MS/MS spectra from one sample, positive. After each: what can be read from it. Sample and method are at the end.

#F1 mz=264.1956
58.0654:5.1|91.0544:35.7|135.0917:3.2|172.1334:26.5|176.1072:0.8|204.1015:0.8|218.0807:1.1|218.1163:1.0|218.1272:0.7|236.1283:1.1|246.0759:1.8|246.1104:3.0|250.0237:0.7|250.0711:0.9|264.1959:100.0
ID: Likely formula C16H26NO2 ([M]+, ion C16H26NO2+). This scan alone may not settle the call. (p = 0.85). RT 11.5 min.
Peak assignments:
  264.1959 C16H26NO2+ precursor
  172.1334 C9H18NO2+ loss of C7H8
  91.0544 C7H7+ loss of C9H19NO2
  58.0654 C3H8N+
Ranked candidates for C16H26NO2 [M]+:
  17% C[N+](C)(CCCCCCC(=O)O)Cc1ccccc1 (in silico)
  83% something else

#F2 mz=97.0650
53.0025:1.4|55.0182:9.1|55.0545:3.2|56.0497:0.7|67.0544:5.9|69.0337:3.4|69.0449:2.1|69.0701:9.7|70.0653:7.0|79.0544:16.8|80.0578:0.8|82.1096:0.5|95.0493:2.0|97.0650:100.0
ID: Precursor loses H2O to 79.0544, CO to 69.0701, CH2O to 67.0544, C3H6 to 55.0182. Low-mass fragments fit 95.0493 C6H7O+, 79.0544 C6H7+, 69.0701 C5H9+, 69.0449 C3H5N2+, 69.0337 C4H5O+, 67.0544 C5H7+, 55.0545 C4H7+, 55.0182 C3H3O+. No formula scored well. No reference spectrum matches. RT 11.5 min.

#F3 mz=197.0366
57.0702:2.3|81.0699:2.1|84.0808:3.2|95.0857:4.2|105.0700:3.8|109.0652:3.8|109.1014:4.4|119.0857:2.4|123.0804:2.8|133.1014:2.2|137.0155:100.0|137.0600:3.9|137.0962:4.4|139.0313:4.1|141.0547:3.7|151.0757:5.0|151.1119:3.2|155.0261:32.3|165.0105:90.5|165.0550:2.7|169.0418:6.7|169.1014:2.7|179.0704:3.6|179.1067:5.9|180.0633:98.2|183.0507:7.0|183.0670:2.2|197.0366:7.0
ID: Tentative composition C10H10ClO2+. (p = 0.51). RT 11.5 min.
Peak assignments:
  197.0366 C10H10ClO2+ precursor
  169.0418 C9H10ClO+ loss of CO
  165.0105 C9H6ClO+ loss of CH4O
  155.0261 C8H8ClO+ loss of C2H2O
  139.0313 C8H8Cl+ loss of C2H2O2
  137.0155 C8H6Cl+ loss of C2H4O2

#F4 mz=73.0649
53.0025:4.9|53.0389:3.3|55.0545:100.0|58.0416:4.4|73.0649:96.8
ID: Likely formula C4H8O ([M+H]+, ion C4H9O+). Class: Organooxygen compounds. (p = 0.95). RT 11.5 min.
Peak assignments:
  73.0649 C4H9O+ precursor
  55.0545 C4H7+ loss of H2O
Ranked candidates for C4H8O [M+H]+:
  47% Butanone, CCC(C)=O
  11% 2-methylpropanal, CC(C)C=O
  42% something else

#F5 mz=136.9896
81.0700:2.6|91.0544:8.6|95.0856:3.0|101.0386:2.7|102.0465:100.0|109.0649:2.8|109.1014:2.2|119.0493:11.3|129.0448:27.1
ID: No formula scored well. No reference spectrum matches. RT 11.6 min.

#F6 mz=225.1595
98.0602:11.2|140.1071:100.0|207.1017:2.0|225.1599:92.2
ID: Likely formula C12H20N2O2 ([M+H]+, ion C12H21N2O2+). (p = 0.81). RT 11.6 min.
Peak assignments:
  225.1599 C12H21N2O2+ precursor
  140.1071 C8H14NO+ loss of C4H7NO
  98.0602 C5H8NO+ loss of C7H13NO
Ranked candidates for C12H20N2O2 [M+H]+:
  45% 1-[3-(2-oxopyrrolidin-1-yl)butyl]pyrrolidin-2-one, CC(CCN1CCCC1=O)N1CCCC1=O
  4% 1-[4-(2-oxopyrrolidin-1-yl)butyl]pyrrolidin-2-one, O=C1CCCN1CCCCN1CCCC1=O
  51% something else

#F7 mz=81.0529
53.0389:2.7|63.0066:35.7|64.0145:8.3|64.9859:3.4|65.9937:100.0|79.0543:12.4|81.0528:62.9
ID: Tentative composition C5H6N+. The selected precursor is its M+1 isotope peak. RT 11.5 min.

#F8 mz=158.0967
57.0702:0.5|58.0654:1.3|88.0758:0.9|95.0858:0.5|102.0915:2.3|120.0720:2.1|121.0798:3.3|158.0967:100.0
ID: Tentative composition C11H12N+. This scan alone may not settle the call. RT 11.5 min.

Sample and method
MS platform: Q Exactive HF
Preparation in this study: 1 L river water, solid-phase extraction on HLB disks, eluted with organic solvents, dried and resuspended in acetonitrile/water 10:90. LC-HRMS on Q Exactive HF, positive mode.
Setting: river, Luxembourg monitoring
Extract: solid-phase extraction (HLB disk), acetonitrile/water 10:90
Material: river surface water
Method: LC-HRMS Q Exactive HF, positive mode
Title: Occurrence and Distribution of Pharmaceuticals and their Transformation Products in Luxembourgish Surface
